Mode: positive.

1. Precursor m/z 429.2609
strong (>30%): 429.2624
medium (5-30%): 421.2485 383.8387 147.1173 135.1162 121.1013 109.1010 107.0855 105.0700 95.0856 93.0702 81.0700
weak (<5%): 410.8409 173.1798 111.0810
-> Best ion formula, uncertain: C24H38NaO5+. Estimated probability 0.55. Retention 337 s.
Assigned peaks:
81.0700 = C6H9+
93.0702 = C7H9+
95.0856 = C7H11+
105.0700 = C8H9+
107.0855 = C8H11+
109.1010 = C8H13+
111.0810 = C7H11O+
121.1013 = C9H13+
135.1162 = C10H15+
147.1173 = C11H15+
429.2624 = C24H38NaO5+ precursor

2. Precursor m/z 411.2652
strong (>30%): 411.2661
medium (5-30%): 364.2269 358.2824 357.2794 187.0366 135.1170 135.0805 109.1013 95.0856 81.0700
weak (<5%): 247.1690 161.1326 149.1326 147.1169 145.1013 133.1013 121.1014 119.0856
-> Low-mass fragments fit 161.1326 C12H17+, 149.1326 C11H17+, 147.1169 C11H15+, 145.1013 C11H13+, 135.1170 C10H15+, 133.1013 C10H13+, 121.1014 C9H13+, 119.0856 C9H11+, 109.1013 C8H13+, 95.0856 C7H11+, 81.0700 C6H9+. Retention 369 s.

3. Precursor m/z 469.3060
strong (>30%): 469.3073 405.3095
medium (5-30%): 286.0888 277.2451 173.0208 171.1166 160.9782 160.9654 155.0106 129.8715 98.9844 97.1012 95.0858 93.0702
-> Low-mass fragments fit 171.1166 C13H15+, 97.1012 C7H13+, 95.0858 C7H11+, 93.0702 C7H9+. Retention 377 s.

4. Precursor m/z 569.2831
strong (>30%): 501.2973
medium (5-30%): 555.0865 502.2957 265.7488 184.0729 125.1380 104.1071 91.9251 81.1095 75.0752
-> Low-mass fragments fit 104.1071 C5H14NO+. Tentative formulas, best first: C29H42N2NaO8+ (score 0.09, explains 56%). Retention 381 s.

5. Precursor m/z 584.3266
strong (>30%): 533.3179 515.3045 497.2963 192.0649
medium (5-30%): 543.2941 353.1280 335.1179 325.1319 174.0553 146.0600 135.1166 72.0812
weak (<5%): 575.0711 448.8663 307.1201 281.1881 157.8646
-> Tentative formulas, best first: C34H47KN3O3+ (score 0.50, explains 85%); C30H52NO6P2+ (score 0.35, explains 85%). If right, neutral C34H47N3O3, [M+K]+. Assuming C34H47KN3O3+: fragments: 515.3045 C31H44KN2O2+, 497.2963 C31H42KN2O+, 353.1280 C18H22KN2O3+, 335.1179 C18H20KN2O2+, 325.1319 C17H22KN2O2+, 307.1201 C17H20KN2O+, 281.1881 C15H30KO2+, 192.0649 C10H10NO3+, 174.0553 C10H8NO2+, 146.0600 C9H8NO+, 135.1166 C10H15+, 72.0812 C4H10N+. Retention 394 s.

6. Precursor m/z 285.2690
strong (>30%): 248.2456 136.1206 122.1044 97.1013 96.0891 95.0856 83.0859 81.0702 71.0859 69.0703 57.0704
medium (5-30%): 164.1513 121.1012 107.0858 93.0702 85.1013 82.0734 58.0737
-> Low-mass fragments fit 85.1013 C6H13+, 83.0859 C6H11+, 81.0702 C6H9+, 71.0859 C5H11+, 69.0703 C5H9+, 57.0704 C4H9+. Retention 417 s.

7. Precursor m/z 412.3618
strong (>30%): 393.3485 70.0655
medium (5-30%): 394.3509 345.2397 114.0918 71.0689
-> Neutral losses: H2O to 394.3509. Low-mass fragments fit 114.0918 C6H12NO+, 70.0655 C4H8N+. Retention 434 s.

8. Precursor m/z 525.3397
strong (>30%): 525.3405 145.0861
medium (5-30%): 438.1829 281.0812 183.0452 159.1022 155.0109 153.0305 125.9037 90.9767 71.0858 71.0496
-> Low-mass fragments fit 159.1022 C8H15O3+, 71.0858 C5H11+, 71.0496 C4H7O+. Tentative formulas, best first: C27H50NaO8+ (score 0.27, explains 79%); C24H49N2O10+ (score 0.10, explains 72%). Retention 436 s.

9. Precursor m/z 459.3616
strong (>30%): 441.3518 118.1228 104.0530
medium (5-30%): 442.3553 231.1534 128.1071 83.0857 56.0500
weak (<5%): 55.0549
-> Likely formula C25H50N2O3S ([M+H]+, ion C25H51N2O3S+). Estimated probability 0.86. Retention 452 s.
Structure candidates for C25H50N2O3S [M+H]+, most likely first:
CCCCCCCCCCCCCC(=O)NC(CCSC)C(=O)NC(CO)CC(C)C (in silico) 10%
none of these 90%
Assigned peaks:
55.0549 = C4H7+
56.0500 = C3H6N+
83.0857 = C6H11+
104.0530 = C4H10NS+
118.1228 = C6H16NO+
128.1071 = C7H14NO+
231.1534 = C11H23N2OS+
441.3518 = C25H49N2O2S+ loss of H2O

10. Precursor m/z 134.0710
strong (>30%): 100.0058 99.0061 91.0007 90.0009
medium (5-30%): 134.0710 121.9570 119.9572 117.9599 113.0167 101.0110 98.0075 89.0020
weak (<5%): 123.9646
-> Best ion formula, uncertain: C7H8N3+. The call may need more than this one scan. Some main peaks are unassigned, so the spectrum may be mixed. Retention 499 s.
